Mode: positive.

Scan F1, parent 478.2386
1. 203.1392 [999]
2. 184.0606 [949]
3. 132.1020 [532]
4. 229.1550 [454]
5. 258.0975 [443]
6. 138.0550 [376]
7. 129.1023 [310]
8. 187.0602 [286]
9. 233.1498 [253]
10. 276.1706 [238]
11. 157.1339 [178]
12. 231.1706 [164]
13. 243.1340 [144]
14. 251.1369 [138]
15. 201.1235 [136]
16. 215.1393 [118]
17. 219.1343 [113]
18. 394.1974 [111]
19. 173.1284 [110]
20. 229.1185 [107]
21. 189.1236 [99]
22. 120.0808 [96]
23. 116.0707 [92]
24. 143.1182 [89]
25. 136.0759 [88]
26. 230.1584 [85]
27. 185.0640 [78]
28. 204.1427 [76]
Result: By mass alone: 173.1284 C8H17N2O2+, 157.1339 C8H17N2O+, 143.1182 C7H15N2O+, 138.0550 C7H8NO2+, 136.0759 C8H10NO+, 132.1020 C6H14NO2+, 116.0707 C5H10NO2+. Formula: undetermined. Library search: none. RT = 37 s

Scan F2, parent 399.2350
1. 399.2350 [999] = C17H31N6O5+ (precursor)
2. 286.1509 [597] = C11H20N5O4+
3. 241.1546 [333] = C12H21N2O3+
4. 279.1317 [227]
5. 195.1491 [219] = C11H19N2O+
6. 180.1019 [151] = C10H14NO2+
7. 339.1909 [128]
8. 356.2178 [124]
9. 225.1234 [119] = C11H17N2O3+
10. 243.1340 [113] = C11H19N2O4+
11. 268.1404 [101] = C11H18N5O3+
12. 179.1178 [88] = C10H15N2O+
13. 226.1077 [87] = C11H16NO4+
14. 182.1176 [84] = C10H16NO2+
15. 164.1070 [77] = C10H14NO+
16. 129.1021 [64]
17. 251.1138 [64] = C11H15N4O3+
18. 237.1211 [62]
19. 207.1129 [56] = C11H15N2O2+
20. 287.1545 [48]
21. 261.1212 [48]
22. 209.0920 [48] = C10H13N2O3+
23. 338.2076 [47]
24. 130.0499 [40] = C5H8NO3+
25. 229.1547 [35] = C11H21N2O3+
26. 147.0764 [32] = C5H11N2O3+
27. 197.1284 [29] = C10H17N2O2+
28. 240.1454 [29] = C10H18N5O2+
Result: Best ion formula, uncertain: C17H31N6O5+. RT = 110 s

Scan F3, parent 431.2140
1. 229.1549 [999] = C11H21N2O3+
2. 311.1717 [841] = C14H23N4O4+
3. 182.0813 [662] = C9H12NO3+
4. 395.1929 [547] = C18H27N4O6+
5. 269.1135 [536] = C12H17N2O5+
6. 293.1134 [460]
7. 152.0820 [404] = C7H10N3O+
8. 293.1609 [385]
9. 269.1611 [295] = C12H21N4O3+
10. 347.1716 [282]
11. 247.1079 [262]
12. 377.1822 [238] = C18H25N4O5+
13. 311.1237 [225] = C14H19N2O6+
14. 231.1705 [216] = C11H23N2O3+
15. 347.1243 [200]
16. 223.1080 [189] = C11H15N2O3+
17. 110.0714 [179] = C5H8N3+
18. 230.1585 [172]
19. 247.1556 [162] = C13H19N4O+
20. 264.0982 [137]
21. 129.1023 [135]
22. 102.0551 [131] = C4H8NO2+
23. 275.1504 [117]
24. 136.0759 [101] = C8H10NO+
25. 251.1030 [97] = C12H15N2O4+
26. 312.1752 [91]
27. 236.1029 [89] = C11H14N3O3+
28. 251.1505 [84] = C12H19N4O2+
Result: Best ion formula, uncertain: C18H31N4O8+. RT = 38 s

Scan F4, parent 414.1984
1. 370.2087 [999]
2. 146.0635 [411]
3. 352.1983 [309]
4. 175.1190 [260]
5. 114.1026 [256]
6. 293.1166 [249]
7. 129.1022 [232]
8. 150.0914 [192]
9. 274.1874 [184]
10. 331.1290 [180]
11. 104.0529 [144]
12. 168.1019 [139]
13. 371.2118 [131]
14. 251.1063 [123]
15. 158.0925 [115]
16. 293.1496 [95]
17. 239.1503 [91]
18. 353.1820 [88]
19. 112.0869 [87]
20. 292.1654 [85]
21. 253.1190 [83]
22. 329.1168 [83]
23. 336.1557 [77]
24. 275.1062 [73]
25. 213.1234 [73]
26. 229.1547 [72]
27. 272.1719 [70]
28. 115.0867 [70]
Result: Losses from the precursor: CO2 to 370.2087. By mass alone: 158.0925 C6H12N3O2+, 150.0914 C9H12NO+, 115.0867 C5H11N2O+, 114.1026 C5H12N3+, 112.0869 C5H10N3+. Formula: undetermined. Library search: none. RT = 44 s

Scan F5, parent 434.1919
1. 275.1391 [999] = C15H19N2O3+
2. 229.1337 [559] = C14H17N2O+
3. 180.1019 [542] = C10H14NO2+
4. 225.1235 [452] = C11H17N2O3+
5. 179.1179 [310] = C10H15N2O+
6. 373.1758 [289] = C20H25N2O5+
7. 243.1342 [212] = C11H19N2O4+
8. 207.1129 [203] = C11H15N2O2+
9. 120.0808 [202]
10. 129.1023 [200]
11. 390.2025 [140] = C20H28N3O5+
12. 189.0759 [133] = C8H13O5+
13. 197.1284 [120] = C10H17N2O2+
14. 276.1429 [101]
15. 136.0757 [97] = C8H10NO+
16. 128.0706 [85] = C6H10NO2+
17. 116.0707 [78] = C5H10NO2+
18. 230.1375 [77]
19. 110.0713 [74] = C5H8N3+
20. 162.0913 [73] = C10H12NO+
21. 355.1652 [68] = C20H23N2O4+
22. 182.1176 [66] = C10H16NO2+
23. 175.1192 [58]
24. 372.1919 [57] = C20H26N3O4+
25. 263.1390 [54] = C14H19N2O3+
26. 156.0768 [54] = C6H10N3O2+
27. 130.0862 [52] = C6H12NO2+
28. 197.0921 [51] = C9H13N2O3+
Result: Best ion formula, uncertain: C21H28N3O7+. RT = 129 s

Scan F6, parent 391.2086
1. 355.1866 [999] = C17H27N2O6+
2. 132.1020 [147] = C6H14NO2+
3. 229.1549 [145] = C11H21N2O3+
4. 203.1392 [139] = C9H19N2O3+
5. 143.1180 [133] = C7H15N2O+
6. 356.1902 [129]
7. 189.1235 [115] = C8H17N2O3+
8. 373.1973 [101] = C17H29N2O7+
9. 166.0863 [97] = C9H12NO2+
10. 129.1023 [92]
11. 202.1075 [75] = C9H16NO4+
12. 149.0235 [72] = C8H5O3+
13. 102.0550 [69] = C4H8NO2+
14. 148.0605 [69] = C5H10NO4+
15. 116.0707 [55] = C5H10NO2+
16. 120.0809 [55]
17. 147.1128 [49] = C6H15N2O2+
Result: Likely formula C17H30N2O8 ([M+H]+, ion C17H31N2O8+). Likely class: Carboxylic acids and derivatives. This scan alone may not settle the call. RT = 37 s

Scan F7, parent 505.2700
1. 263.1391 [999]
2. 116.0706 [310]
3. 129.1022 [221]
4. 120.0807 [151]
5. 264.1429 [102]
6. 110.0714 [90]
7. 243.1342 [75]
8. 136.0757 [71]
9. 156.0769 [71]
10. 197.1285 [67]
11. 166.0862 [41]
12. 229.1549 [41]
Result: By mass alone: 156.0769 C6H10N3O2+, 136.0757 C8H10NO+, 116.0706 C5H10NO2+, 110.0714 C5H8N3+. Ranked ion formulas (unconfirmed): C22H41N4O7S+ (100% of fragment height). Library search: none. RT = 131 s

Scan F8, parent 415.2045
1. 295.1630 [999] = C13H24N2NaO4+
2. 301.1160 [122]
3. 296.1664 [110]
4. 261.0760 [97]
5. 137.0458 [93]
6. 415.2052 [87] = C17H32N2NaO8+ (precursor)
7. 196.0945 [67] = C8H15NNaO3+
8. 277.1523 [59] = C13H22N2NaO3+
Result: Best ion formula, uncertain: C17H32N2NaO8+. Another ion of the same compound would help confirm this. RT = 153 s

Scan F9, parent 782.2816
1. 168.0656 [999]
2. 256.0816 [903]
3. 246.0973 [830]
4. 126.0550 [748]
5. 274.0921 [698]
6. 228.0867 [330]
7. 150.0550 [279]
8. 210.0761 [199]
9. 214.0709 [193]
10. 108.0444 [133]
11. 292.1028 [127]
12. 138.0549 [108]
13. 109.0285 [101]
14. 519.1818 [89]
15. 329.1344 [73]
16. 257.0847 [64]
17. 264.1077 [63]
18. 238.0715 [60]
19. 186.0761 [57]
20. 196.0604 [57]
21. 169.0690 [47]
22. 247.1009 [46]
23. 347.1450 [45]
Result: By mass alone: 168.0656 C8H10NO3+, 138.0549 C7H8NO2+, 126.0550 C6H8NO2+, 109.0285 C6H5O2+, 108.0444 C6H6NO+. Formula: undetermined. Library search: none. RT = 108 s

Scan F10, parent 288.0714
1. 142.1227 [999]
2. 130.0499 [670] = C5H8NO3+
3. 224.0555 [657] = C10H10NO5+
4. 156.0656 [447] = C7H10NO3+
5. 180.0655 [228] = C9H10NO3+
6. 148.0604 [211] = C5H10NO4+
7. 143.1260 [171]
8. 113.0233 [156] = C5H5O3+
9. 197.1284 [149]
10. 242.0661 [123] = C10H12NO6+
11. 173.1285 [121]
12. 158.0449 [85] = C6H8NO4+
13. 134.0600 [79] = C8H8NO+
14. 150.0550 [69] = C8H8NO2+
15. 178.0499 [67] = C9H8NO3+
16. 124.0394 [65] = C6H6NO2+
17. 102.0550 [61] = C4H8NO2+
18. 162.0550 [60] = C9H8NO2+
19. 196.0605 [60] = C9H10NO4+
20. 206.0449 [57] = C10H8NO4+
21. 170.1540 [56]
22. 288.0713 [49] = C11H14NO8+ (precursor)
23. 225.0587 [48]
24. 126.0550 [44] = C6H8NO2+
Result: Likely formula C11H13NO8 ([M+H]+, ion C11H14NO8+). Likely class: Carboxylic acids and derivatives. RT = 90 s

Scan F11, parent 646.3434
1. 432.2089 [999] = C17H30N5O8+
2. 256.1293 [789] = C11H18N3O4+
3. 375.1877 [628]
4. 646.3425 [521] = C27H48N7O11+ (precursor)
5. 359.1446 [437] = C15H23N2O8+
6. 199.1078 [344] = C9H15N2O3+
7. 414.1987 [344]
8. 343.1615 [299]
9. 339.1665 [292]
10. 357.1777 [283] = C15H25N4O6+
11. 376.1908 [277]
12. 238.1187 [266] = C11H16N3O3+
13. 212.0922 [243] = C10H14NO4+
14. 325.1506 [231]
15. 129.1023 [225]
16. 452.2504 [222]
17. 341.1350 [219]
18. 155.0813 [217] = C7H11N2O2+
19. 521.2717 [213]
20. 533.2571 [195] = C21H37N6O10+
21. 260.1243 [186] = C10H18N3O5+
22. 127.0866 [182] = C6H11N2O+
23. 539.2823 [178] = C24H39N6O8+
24. 396.1872 [176]
25. 242.1135 [168] = C10H16N3O4+
26. 229.0820 [160] = C9H13N2O5+
27. 171.1127 [160] = C8H15N2O2+
28. 271.0925 [157] = C11H15N2O6+
Result: Likely formula C27H47N7O11 ([M+H]+, ion C27H48N7O11+). RT = 96 s

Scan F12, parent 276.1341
1. 188.0706 [999] = C11H10NO2+
2. 205.0972 [885] = C11H13N2O2+
3. 276.1342 [111] = C14H18N3O3+ (precursor)
4. 230.1288 [80] = C13H16N3O+
5. 189.0739 [79]
6. 206.1007 [70]
7. 187.0866 [61] = C11H11N2O+
8. 130.0652 [52] = C9H8N+
9. 184.0605 [51]
10. 132.0808 [50] = C9H10N+
11. 231.1132 [46] = C13H15N2O2+
12. 146.0600 [42] = C9H8NO+
Result: [M+H]+ of C14H17N3O3; probably Alanyl-tryptophan, CC(N)C(=O)NC(Cc1c[nH]c2ccccc12)C(=O)O or a near isomer. Likely class: Carboxylic acids and derivatives. RT = 100 s.
Structure candidates for C14H17N3O3 [M+H]+, most likely first: Alanyl-tryptophan, CC(N)C(=O)NC(Cc1c[nH]c2ccccc12)C(=O)O, p=73%; not listed, p=27%

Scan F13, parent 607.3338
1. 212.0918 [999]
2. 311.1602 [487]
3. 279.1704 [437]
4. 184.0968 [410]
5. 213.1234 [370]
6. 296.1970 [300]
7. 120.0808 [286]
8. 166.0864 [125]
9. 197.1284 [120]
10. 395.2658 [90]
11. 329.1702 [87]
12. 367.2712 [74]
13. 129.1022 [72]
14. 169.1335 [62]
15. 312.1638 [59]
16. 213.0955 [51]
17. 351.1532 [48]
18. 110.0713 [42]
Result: By mass alone: 169.1335 C9H17N2O+. Ranked ion formulas (unconfirmed): C30H47N4O9+ (100% of fragment height). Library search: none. RT = 154 s

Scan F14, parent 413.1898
1. 293.1472 [999] = C13H22N2NaO4+
2. 413.1887 [574] = C17H30N2NaO8+ (precursor)
3. 166.0863 [340] = C9H12NO2+
4. 275.1367 [266] = C13H20N2NaO3+
5. 251.1368 [265] = C11H20N2NaO3+
6. 180.0631 [110] = C7H11NNaO3+
7. 129.1022 [103]
8. 294.1507 [88]
9. 300.1053 [75] = C11H19NNaO7+
10. 247.1107 [70]
11. 143.0315 [61] = C4H8NaO4+
12. 313.1217 [57]
13. 116.0706 [56] = C5H10NO2+
14. 120.0807 [43]
Result: Likely formula C17H30N2O8 ([M+Na]+, ion C17H30N2NaO8+). RT = 143 s

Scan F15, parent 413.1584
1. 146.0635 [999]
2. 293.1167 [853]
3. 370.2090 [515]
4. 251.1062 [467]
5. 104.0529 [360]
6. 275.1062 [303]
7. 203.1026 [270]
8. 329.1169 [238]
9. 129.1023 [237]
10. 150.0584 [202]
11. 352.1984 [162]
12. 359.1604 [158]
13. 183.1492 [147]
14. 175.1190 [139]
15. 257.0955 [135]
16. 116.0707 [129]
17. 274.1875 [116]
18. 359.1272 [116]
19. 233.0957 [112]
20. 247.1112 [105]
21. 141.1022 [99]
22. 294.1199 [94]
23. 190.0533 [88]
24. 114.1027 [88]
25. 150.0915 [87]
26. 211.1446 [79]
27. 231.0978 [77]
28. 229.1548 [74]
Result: Losses from the precursor: 3 H2O to 359.1272, C6H10O5 to 251.1062, C6H12O6 to 233.0957. By mass alone: 150.0915 C9H12NO+, 141.1022 C7H13N2O+, 116.0707 C5H10NO2+, 114.1027 C5H12N3+. Formula: undetermined. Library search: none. RT = 41 s

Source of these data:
Source: Paenibacillus sp. OV031
Acquired on: Q Exactive
Preparation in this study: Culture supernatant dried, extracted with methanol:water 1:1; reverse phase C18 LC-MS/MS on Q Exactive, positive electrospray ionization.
Sample metadata: strain: Paenibacillus sp. OV031; method: C18 reverse phase, positive mode, Q Exactive; extract: methanol-water (1:1); material: culture supernatant; medium: R2A
Title: Populus trees 153 microbial isolates
Accession: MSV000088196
